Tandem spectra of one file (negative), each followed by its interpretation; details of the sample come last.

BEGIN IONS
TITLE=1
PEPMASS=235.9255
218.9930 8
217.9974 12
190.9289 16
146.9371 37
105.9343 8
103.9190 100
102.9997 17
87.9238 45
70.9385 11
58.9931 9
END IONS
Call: Likely inorganic or metal-containing ion. Retention 20.7 min. Energy setting: 30.

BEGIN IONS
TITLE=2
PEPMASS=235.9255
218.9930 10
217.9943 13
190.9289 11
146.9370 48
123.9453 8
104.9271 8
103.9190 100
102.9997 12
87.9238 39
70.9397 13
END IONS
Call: Likely inorganic or metal-containing ion. Retention 21.1 min. Energy setting: 30.

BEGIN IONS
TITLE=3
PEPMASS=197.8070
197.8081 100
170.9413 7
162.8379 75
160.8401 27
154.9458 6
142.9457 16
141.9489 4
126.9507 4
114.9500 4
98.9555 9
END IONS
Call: Likely inorganic or metal-containing ion. Retention 20.9 min. Energy setting: 30.

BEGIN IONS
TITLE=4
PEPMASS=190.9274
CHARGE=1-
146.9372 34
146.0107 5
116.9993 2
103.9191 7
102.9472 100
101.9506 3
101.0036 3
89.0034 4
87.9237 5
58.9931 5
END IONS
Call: Likely inorganic or metal-containing ion. Retention 20.2 min. Energy setting: 30.

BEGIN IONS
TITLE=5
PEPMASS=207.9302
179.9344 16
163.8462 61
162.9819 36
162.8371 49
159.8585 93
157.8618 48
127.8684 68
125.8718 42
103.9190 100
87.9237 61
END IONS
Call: Likely inorganic or metal-containing ion. Retention 20.7 min. Energy setting: 30.

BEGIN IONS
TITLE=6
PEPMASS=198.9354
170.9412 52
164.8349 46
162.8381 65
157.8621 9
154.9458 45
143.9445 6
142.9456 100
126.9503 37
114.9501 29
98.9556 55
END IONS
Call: Likely inorganic or metal-containing ion. Retention 20.2 min. Energy setting: 30.

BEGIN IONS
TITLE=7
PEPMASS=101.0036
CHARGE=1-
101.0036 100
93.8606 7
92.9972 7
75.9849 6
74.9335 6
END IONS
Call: Likely inorganic or metal-containing ion. Retention 20.9 min. Energy setting: 30.

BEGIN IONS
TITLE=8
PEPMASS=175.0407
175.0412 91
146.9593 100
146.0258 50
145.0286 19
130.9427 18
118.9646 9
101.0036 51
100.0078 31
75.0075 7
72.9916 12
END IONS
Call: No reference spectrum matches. No confident formula. Losses from the precursor: CH2O to 145.0286, C2H5NO2 to 100.0078. Retention 21.0 min. Energy setting: 30.

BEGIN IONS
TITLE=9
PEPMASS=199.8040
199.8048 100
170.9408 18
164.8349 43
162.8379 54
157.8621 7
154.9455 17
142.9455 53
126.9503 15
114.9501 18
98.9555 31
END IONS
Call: Likely inorganic or metal-containing ion. Retention 20.8 min. Energy setting: 30.

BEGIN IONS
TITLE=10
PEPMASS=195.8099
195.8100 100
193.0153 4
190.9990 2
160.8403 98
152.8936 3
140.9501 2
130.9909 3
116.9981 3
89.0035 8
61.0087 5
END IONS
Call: Likely inorganic or metal-containing ion. The spectrum may be mixed. Retention 20.6 min. Energy setting: 30.

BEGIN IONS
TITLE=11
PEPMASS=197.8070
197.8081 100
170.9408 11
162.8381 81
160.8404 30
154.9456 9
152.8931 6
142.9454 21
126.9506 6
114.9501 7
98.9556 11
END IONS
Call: Likely inorganic or metal-containing ion. Retention 20.2 min. Energy setting: 30.

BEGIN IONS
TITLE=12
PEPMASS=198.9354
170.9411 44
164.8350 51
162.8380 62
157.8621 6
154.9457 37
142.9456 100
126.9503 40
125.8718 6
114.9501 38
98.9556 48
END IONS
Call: Likely inorganic or metal-containing ion. Retention 20.6 min. Energy setting: 30.

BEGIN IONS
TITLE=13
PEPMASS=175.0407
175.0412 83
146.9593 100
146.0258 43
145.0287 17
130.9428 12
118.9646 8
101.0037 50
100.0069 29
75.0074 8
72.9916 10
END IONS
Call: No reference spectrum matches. No confident formula. Losses from the precursor: CH2O to 145.0287, C2H5NO2 to 100.0069. Retention 20.6 min. Energy setting: 30.

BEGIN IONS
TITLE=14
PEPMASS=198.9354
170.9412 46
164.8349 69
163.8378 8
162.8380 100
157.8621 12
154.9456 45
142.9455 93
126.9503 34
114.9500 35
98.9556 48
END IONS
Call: Likely inorganic or metal-containing ion. Retention 20.9 min. Energy setting: 30.

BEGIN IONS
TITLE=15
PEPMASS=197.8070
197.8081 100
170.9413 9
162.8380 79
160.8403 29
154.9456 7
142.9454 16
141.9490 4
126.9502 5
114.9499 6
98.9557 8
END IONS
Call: Likely inorganic or metal-containing ion. Retention 20.6 min. Energy setting: 30.

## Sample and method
Organism: Homo sapiens
MS platform: Agilent 6545 QTOF
Sample metadata: strain: MDA-MB-231; extract: 80% methanol; genotype: control (empty vector); material: breast cancer cells; chromatography: Reversed phase; Agilent InfityLab Poroshell 120 SB-C18 (100 x 2.1mm, 2.7um)
Data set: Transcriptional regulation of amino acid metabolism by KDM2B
